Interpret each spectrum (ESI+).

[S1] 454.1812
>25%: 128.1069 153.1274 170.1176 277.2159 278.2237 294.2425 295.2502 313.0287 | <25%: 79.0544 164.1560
Low-mass fragments fit 170.1176 C9H16NO2+, 153.1274 C10H17O+, 128.1069 C7H14NO+, 79.0544 C6H7+. No confident formula. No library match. It comes off at 10.7 min.

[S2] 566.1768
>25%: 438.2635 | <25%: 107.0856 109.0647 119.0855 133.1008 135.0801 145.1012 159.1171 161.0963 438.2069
Low-mass fragments fit 159.1171 C12H15+, 145.1012 C11H13+, 133.1008 C10H13+, 119.0855 C9H11+, 109.0647 C7H9O+, 107.0856 C8H11+. No confident formula. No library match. It comes off at 8.7 min.

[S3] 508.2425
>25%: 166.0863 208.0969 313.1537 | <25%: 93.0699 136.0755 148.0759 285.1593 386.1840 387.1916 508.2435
Low-mass fragments fit 93.0699 C7H9+. No confident formula. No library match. It comes off at 8.4 min.

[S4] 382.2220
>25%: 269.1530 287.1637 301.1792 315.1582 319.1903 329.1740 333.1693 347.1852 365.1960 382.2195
Neutral losses: NH3 to 365.1960, H2O + NH3 to 347.1852. Candidate ion formulas, none certain: C20H32NO6+ (score 0.90, explains 88%). If right, neutral C20H28O6, [M+NH4]+. If C20H32NO6+: main product ions: 365.1960 C20H29O6+, 347.1852 C20H27O5+, 333.1693 C19H25O5+, 329.1740 C20H25O4+, 319.1903 C19H27O4+, 315.1582 C19H23O4+, 301.1792 C19H25O3+, 287.1637 C18H23O3+, 269.1530 C18H21O2+. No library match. It comes off at 8.4 min.

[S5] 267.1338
>25%: 267.1350 [precursor] | <25%: 120.0810 [C8H10N+] 168.0654 [C8H10NO3+] 178.0857 [C10H12NO2+] 221.1293 [C12H17N2O2+] 223.1074 [C11H15N2O3+] 231.1136 [C13H15N2O2+] 249.0876 249.1235 [C13H17N2O3+] 250.1073 [C13H16NO4+]
C13H19N2O4+; most likely C13H18N2O4 as [M+H]+. No structure assigned. It comes off at 1.3 min.

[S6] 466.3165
>25%: 95.0855 [C7H11+] 107.0852 [C8H11+] 115.0754 [C6H11O2+] 121.1013 [C9H13+] 123.0804 [C8H11O+] 151.0753 [C9H11O2+] 213.1277 [C15H17O+] 381.2432 [C25H33O3+] 399.2585 417.2690
C26H44NO6+; most likely C26H40O6 as [M+NH4]+. No structure assigned. It comes off at 9.9 min.

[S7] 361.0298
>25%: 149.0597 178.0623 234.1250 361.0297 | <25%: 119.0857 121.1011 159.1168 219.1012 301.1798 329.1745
Low-mass fragments fit 159.1168 C12H15+, 121.1011 C9H13+, 119.0857 C9H11+. No confident formula. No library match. It comes off at 10.0 min.

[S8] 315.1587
>25%: 95.0855 [C7H11+] 107.0854 [C8H11+] 145.1010 [C11H13+] 157.1015 [C12H13+] 159.1173 [C12H15+] 213.1268 [C15H17O+] 237.1627 [C18H21+] 283.1689 297.1848 315.1591 [precursor]
Tentative composition C19H23O4+. It comes off at 10.6 min.

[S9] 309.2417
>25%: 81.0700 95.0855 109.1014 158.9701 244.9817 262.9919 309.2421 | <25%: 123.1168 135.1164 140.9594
Low-mass fragments fit 135.1164 C10H15+, 123.1168 C9H15+, 109.1014 C8H13+, 95.0855 C7H11+, 81.0700 C6H9+. No confident formula. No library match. It comes off at 12.7 min.

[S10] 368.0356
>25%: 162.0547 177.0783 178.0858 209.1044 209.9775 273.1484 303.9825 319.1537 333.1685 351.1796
Candidate ion formulas, none certain: C16H15ClNO5S+ (score 0.13, explains 49%). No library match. It comes off at 8.6 min.

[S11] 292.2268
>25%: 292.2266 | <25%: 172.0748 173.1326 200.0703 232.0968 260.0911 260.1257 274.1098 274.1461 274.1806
Tentative composition C18H30NO2+. It comes off at 6.4 min.

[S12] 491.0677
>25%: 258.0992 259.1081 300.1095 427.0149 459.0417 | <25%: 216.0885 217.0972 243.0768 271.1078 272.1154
Neutral losses: CH4O to 459.0417. No confident formula. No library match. It comes off at 6.7 min.

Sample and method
Source given for the study: environmental samples
Instrument: Q Exactive
Preparation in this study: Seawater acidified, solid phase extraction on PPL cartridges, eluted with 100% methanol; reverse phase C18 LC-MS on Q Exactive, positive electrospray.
Extract: solid phase extraction (PPL), methanol
Method: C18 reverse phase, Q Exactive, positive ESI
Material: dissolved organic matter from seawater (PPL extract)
Dataset: Lab ETNP 2017 and 2018
Keywords: DOM, marine metabolomes
